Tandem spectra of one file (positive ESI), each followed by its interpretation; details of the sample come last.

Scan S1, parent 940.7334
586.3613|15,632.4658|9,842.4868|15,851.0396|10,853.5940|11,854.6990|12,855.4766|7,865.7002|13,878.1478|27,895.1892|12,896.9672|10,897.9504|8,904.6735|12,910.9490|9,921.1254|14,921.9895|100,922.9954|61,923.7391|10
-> Ion formula C61H98NO6+; adduct and structure open. A better scan would help confirm this. Elutes at 68.1 min.

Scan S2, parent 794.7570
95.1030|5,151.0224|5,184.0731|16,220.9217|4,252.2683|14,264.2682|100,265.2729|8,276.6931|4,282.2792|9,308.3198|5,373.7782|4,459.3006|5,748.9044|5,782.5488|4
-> Best ion formula, uncertain: C50H100NO5+. A better scan would help confirm this. Elutes at 69.1 min.
Annotated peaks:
- 184.0731 = C9H12O4+•
- 252.2683 = C17H34N+
- 264.2682 = C18H34N+
- 282.2792 = C18H36NO+

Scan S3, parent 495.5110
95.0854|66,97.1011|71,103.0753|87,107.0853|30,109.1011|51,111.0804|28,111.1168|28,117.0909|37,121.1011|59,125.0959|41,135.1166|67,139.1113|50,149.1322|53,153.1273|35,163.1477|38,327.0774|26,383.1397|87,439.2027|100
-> Best ion formula, uncertain: C33H67O2+. Elutes at 68.4 min.
Annotated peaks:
- 95.0854 = C7H11+
- 97.1011 = C7H13+
- 103.0753 = C5H11O2+
- 107.0853 = C8H11+
- 109.1011 = C8H13+
- 111.0804 = C7H11O+
- 111.1168 = C8H15+
- 117.0909 = C6H13O2+
- 121.1011 = C9H13+
- 125.0959 = C8H13O+
- 135.1166 = C10H15+
- 139.1113 = C9H15O+
- 149.1322 = C11H17+
- 153.1273 = C10H17O+
- 163.1477 = C12H19+

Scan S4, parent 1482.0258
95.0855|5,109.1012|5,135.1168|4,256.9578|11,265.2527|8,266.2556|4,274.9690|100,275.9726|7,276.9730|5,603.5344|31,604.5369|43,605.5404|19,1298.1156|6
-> Best ion formula, uncertain: C81H150NaO17P2+. The selected precursor is its M+2 isotope peak. Elutes at 67.8 min.

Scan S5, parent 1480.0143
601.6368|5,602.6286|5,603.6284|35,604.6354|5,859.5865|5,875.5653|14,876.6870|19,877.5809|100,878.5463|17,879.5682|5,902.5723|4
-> Best ion formula, uncertain: C81H150NaO17P2+. A better scan would help confirm this. Much of the strong signal is not assigned to this ion. Elutes at 68.3 min.

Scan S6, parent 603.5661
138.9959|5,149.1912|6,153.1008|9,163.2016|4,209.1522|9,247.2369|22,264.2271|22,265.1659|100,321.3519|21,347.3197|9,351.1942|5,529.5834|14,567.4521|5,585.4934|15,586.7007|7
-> Formula candidates: C35H75N2O5+, score 0.08. Elutes at 69.2 min.

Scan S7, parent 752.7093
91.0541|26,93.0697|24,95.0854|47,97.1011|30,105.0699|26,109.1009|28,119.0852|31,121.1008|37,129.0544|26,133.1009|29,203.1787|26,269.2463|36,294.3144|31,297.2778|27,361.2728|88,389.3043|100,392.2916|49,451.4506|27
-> Best ion formula, uncertain: C47H94NO5+. A better scan would help confirm this. Elutes at 67.7 min.
Annotated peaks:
- 91.0541 = C7H7+
- 93.0697 = C7H9+
- 95.0854 = C7H11+
- 97.1011 = C7H13+
- 105.0699 = C8H9+
- 109.1009 = C8H13+
- 119.0852 = C9H11+
- 121.1008 = C9H13+
- 129.0544 = C6H9O3+
- 133.1009 = C10H13+
- 203.1787 = C15H23+
- 269.2463 = C17H33O2+
- 294.3144 = C20H40N+
- 297.2778 = C19H37O2+
- 361.2728 = C23H37O3+
- 389.3043 = C25H41O3+
- 451.4506 = C30H59O2+

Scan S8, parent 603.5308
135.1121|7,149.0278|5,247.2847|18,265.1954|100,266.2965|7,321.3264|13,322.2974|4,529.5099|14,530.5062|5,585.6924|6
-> Ion C39H71O4+, likely [M+H-H2O]+ of C39H72O5; structure open. Class: Glycerolipids. A better scan would help confirm this. Elutes at 68.0 min.
Annotated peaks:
- 265.1954 = C20H25+

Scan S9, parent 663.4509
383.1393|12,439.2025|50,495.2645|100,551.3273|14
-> Formula candidates: C42H64O4P+, score 0.65. Top candidate: [M+H]+ of C42H63O4P. Under C42H64O4P+: main product ions: 551.3273 C34H48O4P+, 495.2645 C30H40O4P+, 439.2025 C26H32O4P+, 383.1393 C22H24O4P+. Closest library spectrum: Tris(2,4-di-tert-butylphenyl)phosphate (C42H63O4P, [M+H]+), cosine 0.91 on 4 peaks; too weak to name it. Elutes at 69.3 min.

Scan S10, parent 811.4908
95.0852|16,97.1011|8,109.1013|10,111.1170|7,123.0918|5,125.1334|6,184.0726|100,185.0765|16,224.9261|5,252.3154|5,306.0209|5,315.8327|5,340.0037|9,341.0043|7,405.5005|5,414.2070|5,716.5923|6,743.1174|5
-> Low-mass fragments fit 123.0918 C7H11N2+, 111.1170 C8H15+, 109.1013 C8H13+, 97.1011 C7H13+, 95.0852 C7H11+. Elutes at 67.5 min.

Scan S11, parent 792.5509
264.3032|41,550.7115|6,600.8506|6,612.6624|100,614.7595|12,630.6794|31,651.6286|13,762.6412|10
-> Best ion formula, uncertain: C45H79NO8P+. Much of the strong signal is not assigned to this ion. Elutes at 68.2 min.

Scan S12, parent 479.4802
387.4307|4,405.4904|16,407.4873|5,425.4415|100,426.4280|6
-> Best ion formula, uncertain: C32H63O2+. A better scan would help confirm this. Elutes at 68.0 min.

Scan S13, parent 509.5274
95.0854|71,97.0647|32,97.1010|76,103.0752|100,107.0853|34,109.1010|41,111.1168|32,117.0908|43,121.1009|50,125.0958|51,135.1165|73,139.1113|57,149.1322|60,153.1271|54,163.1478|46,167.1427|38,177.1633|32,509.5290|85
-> Tentatively Methyl Tritriacontanoate, CCCCCCCCCCCCCCCCCCCCCCCCCCCCCCCCC(=O)OC or a related isomer (C34H68O2, [M+H]+). Class: Fatty Acyls. Elutes at 69.0 min.
Possible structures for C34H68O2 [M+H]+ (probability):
- 14% Methyl Tritriacontanoate, CCCCCCCCCCCCCCCCCCCCCCCCCCCCCCCCC(=O)OC
- 8% decyl tetracosanoate, CCCCCCCCCCCCCCCCCCCCCCCC(=O)OCCCCCCCCCC
- 6% octyl hexacosanoate, CCCCCCCCCCCCCCCCCCCCCCCCCC(=O)OCCCCCCCC
- 72% none of these
Annotated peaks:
- 95.0854 = C7H11+
- 97.0647 = C6H9O+
- 97.1010 = C7H13+
- 103.0752 = C5H11O2+
- 107.0853 = C8H11+
- 109.1010 = C8H13+
- 111.1168 = C8H15+
- 117.0908 = C6H13O2+
- 121.1009 = C9H13+
- 125.0958 = C8H13O+
- 135.1165 = C10H15+
- 139.1113 = C9H15O+
- 149.1322 = C11H17+
- 153.1271 = C10H17O+
- 163.1478 = C12H19+
- 167.1427 = C11H19O+
- 177.1633 = C13H21+
- 509.5290 = C34H69O2+ precursor

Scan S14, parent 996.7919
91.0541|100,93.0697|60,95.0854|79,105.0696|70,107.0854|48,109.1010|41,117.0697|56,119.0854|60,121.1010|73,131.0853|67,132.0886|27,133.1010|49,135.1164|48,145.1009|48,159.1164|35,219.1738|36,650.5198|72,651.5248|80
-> Best ion formula, uncertain: C65H104NO6+. Elutes at 69.2 min.

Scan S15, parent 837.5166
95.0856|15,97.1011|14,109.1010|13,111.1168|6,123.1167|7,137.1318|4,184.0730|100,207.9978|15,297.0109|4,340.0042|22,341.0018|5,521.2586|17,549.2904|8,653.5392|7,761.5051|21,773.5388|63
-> Low-mass fragments fit 123.1167 C9H15+, 111.1168 C8H15+, 109.1010 C8H13+, 97.1011 C7H13+, 95.0856 C7H11+. Elutes at 68.7 min.

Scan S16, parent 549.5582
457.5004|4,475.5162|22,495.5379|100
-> Best ion formula, uncertain: C37H73O2+. A better scan would help confirm this. Much of the strong signal is not assigned to this ion. Elutes at 68.4 min.

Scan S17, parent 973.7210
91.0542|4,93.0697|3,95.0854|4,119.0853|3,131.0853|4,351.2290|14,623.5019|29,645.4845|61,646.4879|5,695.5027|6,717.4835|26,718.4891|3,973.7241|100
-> Best ion formula, uncertain: C63H98NaO6+. Elutes at 69.1 min.
Annotated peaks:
- 91.0542 = C7H7+
- 93.0697 = C7H9+
- 95.0854 = C7H11+
- 119.0853 = C9H11+
- 131.0853 = C10H11+
- 351.2290 = C22H32NaO2+
- 717.4835 = C47H66NaO4+
- 973.7241 = C63H98NaO6+ precursor

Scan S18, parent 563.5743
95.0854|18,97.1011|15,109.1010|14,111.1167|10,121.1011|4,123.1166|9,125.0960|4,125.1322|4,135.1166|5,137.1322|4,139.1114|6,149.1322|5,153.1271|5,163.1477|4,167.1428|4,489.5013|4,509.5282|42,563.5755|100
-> Best ion formula, uncertain: C38H75O2+. This ion alone may not settle the call. Elutes at 69.0 min.
Annotated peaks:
- 95.0854 = C7H11+
- 97.1011 = C7H13+
- 109.1010 = C8H13+
- 111.1167 = C8H15+
- 121.1011 = C9H13+
- 123.1166 = C9H15+
- 125.0960 = C8H13O+
- 125.1322 = C9H17+
- 135.1166 = C10H15+
- 137.1322 = C10H17+
- 139.1114 = C9H15O+
- 149.1322 = C11H17+
- 153.1271 = C10H17O+
- 163.1477 = C12H19+
- 167.1428 = C11H19O+
- 489.5013 = C34H65O+ loss of C4H10O
- 509.5282 = C34H69O2+ loss of C4H6
- 563.5755 = C38H75O2+ precursor

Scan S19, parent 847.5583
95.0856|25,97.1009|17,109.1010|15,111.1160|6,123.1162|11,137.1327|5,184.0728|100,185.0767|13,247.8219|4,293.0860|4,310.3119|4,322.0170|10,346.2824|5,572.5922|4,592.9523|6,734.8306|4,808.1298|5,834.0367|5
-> Low-mass fragments fit 123.1162 C9H15+, 111.1160 C8H15+, 109.1010 C8H13+, 97.1009 C7H13+, 95.0856 C7H11+. Elutes at 68.2 min.

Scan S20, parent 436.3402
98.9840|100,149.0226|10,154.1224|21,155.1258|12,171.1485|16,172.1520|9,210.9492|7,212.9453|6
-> Best ion formula, uncertain: C26H46NO4+. A better scan would help confirm this. Much of the strong signal is not assigned to this ion. Elutes at 68.2 min.

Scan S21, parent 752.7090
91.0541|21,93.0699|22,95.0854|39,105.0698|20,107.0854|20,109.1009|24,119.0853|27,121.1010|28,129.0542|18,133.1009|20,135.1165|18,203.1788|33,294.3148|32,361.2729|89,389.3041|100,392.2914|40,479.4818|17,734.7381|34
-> Best ion formula, uncertain: C47H94NO5+. A better scan would help confirm this. Elutes at 68.7 min.
Annotated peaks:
- 91.0541 = C7H7+
- 93.0699 = C7H9+
- 95.0854 = C7H11+
- 105.0698 = C8H9+
- 107.0854 = C8H11+
- 109.1009 = C8H13+
- 119.0853 = C9H11+
- 121.1010 = C9H13+
- 129.0542 = C6H9O3+
- 133.1009 = C10H13+
- 135.1165 = C10H15+
- 203.1788 = C15H23+
- 294.3148 = C20H40N+
- 361.2729 = C23H37O3+
- 389.3041 = C25H41O3+
- 479.4818 = C32H63O2+

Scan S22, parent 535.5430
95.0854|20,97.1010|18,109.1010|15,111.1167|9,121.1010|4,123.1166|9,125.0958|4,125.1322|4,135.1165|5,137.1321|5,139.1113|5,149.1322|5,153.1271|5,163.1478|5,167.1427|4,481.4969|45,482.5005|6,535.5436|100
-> Best ion formula, uncertain: C36H71O2+. This ion alone may not settle the call. Elutes at 67.6 min.
Annotated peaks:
- 95.0854 = C7H11+
- 97.1010 = C7H13+
- 109.1010 = C8H13+
- 111.1167 = C8H15+
- 121.1010 = C9H13+
- 123.1166 = C9H15+
- 125.0958 = C8H13O+
- 125.1322 = C9H17+
- 135.1165 = C10H15+
- 137.1321 = C10H17+
- 139.1113 = C9H15O+
- 149.1322 = C11H17+
- 153.1271 = C10H17O+
- 163.1478 = C12H19+
- 167.1427 = C11H19O+
- 481.4969 = C32H65O2+ loss of C4H6
- 535.5436 = C36H71O2+ precursor

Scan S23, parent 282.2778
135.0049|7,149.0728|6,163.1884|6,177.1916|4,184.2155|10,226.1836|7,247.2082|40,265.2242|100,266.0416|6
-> Best ion formula, uncertain: C18H36NO+. Much of the strong signal is not assigned to this ion. Elutes at 67.5 min.

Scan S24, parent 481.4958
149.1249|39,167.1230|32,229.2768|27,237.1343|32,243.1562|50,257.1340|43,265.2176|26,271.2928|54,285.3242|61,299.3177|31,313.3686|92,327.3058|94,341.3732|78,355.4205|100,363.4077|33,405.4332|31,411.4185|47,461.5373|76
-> Best ion formula, uncertain: C32H65O2+. A better scan would help confirm this. Much of the strong signal is not assigned to this ion. Elutes at 67.6 min.

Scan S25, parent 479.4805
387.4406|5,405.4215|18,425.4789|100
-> Best ion formula, uncertain: C32H63O2+. A better scan would help confirm this. Much of the strong signal is not assigned to this ion. Elutes at 69.1 min.

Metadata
Organism or sample type: Mus musculus
Instrument: LTQ Orbitrap Velos
Study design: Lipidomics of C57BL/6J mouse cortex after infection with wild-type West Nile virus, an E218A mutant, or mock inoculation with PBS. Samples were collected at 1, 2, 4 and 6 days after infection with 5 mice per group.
Preparation in this study: MPLEx chloroform/methanol extraction of homogenized cortex, lipid phase analysed by reversed-phase LC-MS/MS (C18 HSS T3 150 mm column), positive mode, LTQ Orbitrap Velos.
Extract: MPLEx chloroform/methanol, lipid phase
Method: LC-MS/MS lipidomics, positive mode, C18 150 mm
Treatment: West Nile virus E218A mutant
Material: brain cortex
Strain: C57BL/6J
Time: 4 days
Study: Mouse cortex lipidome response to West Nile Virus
